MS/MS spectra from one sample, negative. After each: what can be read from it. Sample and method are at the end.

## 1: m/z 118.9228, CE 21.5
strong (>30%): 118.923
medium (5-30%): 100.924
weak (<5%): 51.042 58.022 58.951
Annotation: Reads as inorganic or metal-containing ion. This scan alone may not settle the call. Estimated probability 0.78. The spectrum may be mixed. Retention time: 28.4 min.

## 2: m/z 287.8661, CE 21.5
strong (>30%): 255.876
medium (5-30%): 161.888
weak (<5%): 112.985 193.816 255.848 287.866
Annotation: Reads as inorganic or metal-containing ion. This scan alone may not settle the call. Estimated probability 0.78. Retention time: 28.4 min.

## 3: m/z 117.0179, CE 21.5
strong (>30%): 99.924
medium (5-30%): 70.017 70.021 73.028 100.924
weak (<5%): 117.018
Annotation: Reads as inorganic or metal-containing ion. Estimated probability 0.80. The spectrum may be mixed. Retention time: 28.5 min.

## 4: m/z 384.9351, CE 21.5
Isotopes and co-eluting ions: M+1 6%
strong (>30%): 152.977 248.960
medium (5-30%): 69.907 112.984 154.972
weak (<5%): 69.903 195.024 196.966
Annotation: Reads as inorganic or metal-containing ion. Estimated probability 0.80. Retention time: 28.4 min.

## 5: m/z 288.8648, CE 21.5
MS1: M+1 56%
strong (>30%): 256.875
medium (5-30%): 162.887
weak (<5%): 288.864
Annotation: Reads as inorganic or metal-containing ion. Estimated probability 0.65. Retention time: 28.4 min.

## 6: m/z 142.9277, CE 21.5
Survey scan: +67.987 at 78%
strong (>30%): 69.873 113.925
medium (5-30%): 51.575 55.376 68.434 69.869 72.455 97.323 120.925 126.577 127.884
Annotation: Reads as inorganic or metal-containing ion. This scan alone may not settle the call. Estimated probability 0.78. Retention time: 28.5 min.

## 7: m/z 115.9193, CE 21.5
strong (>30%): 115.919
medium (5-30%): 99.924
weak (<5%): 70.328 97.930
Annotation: Reads as inorganic or metal-containing ion. This scan alone may not settle the call. Estimated probability 0.78. Retention time: 28.5 min.

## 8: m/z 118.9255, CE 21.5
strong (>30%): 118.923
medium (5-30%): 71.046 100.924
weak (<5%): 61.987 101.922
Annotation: Reads as inorganic or metal-containing ion. Estimated probability 0.80. The spectrum may be mixed. Retention time: 28.4 min.

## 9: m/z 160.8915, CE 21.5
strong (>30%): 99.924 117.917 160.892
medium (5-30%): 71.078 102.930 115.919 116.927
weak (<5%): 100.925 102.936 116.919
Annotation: Reads as inorganic or metal-containing ion. Estimated probability 0.80. The spectrum may be mixed. Retention time: 28.4 min.

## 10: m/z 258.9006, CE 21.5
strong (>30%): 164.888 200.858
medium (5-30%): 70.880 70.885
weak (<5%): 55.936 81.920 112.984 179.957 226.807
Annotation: Reads as inorganic or metal-containing ion. This scan alone may not settle the call. Estimated probability 0.78. Retention time: 28.5 min.

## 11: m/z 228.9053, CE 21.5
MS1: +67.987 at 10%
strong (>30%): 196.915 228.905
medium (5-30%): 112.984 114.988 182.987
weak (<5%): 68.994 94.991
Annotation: Reads as inorganic or metal-containing ion. Estimated probability 0.80. Retention time: 28.5 min.

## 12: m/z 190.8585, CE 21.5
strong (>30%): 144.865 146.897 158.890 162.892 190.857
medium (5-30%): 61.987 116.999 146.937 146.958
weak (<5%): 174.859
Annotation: Reads as inorganic or metal-containing ion. Estimated probability 0.80. The spectrum may be mixed. Retention time: 28.4 min.

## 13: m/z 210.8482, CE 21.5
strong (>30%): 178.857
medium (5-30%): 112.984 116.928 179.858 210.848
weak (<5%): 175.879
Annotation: Reads as inorganic or metal-containing ion. Estimated probability 0.80. The spectrum may be mixed. Retention time: 28.5 min.

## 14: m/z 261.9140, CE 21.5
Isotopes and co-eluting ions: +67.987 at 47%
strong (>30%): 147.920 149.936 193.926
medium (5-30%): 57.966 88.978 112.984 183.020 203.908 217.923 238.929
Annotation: Reads as inorganic or metal-containing ion. Estimated probability 0.80. Retention time: 28.5 min.

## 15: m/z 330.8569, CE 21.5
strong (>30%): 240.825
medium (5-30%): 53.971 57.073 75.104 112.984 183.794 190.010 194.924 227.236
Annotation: Reads as inorganic or metal-containing ion. This scan alone may not settle the call. Estimated probability 0.78. Retention time: 28.4 min.

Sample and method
Sample origin: Solanum lycopersicum
MS platform: Thermo Q Exactive Plus Orbitrap
Method: C30 reversed phase, negative mode
Material: roots
Extract: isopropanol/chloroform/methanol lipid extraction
Strain: Moneymaker
Treatment: control (no waterlogging)
Sample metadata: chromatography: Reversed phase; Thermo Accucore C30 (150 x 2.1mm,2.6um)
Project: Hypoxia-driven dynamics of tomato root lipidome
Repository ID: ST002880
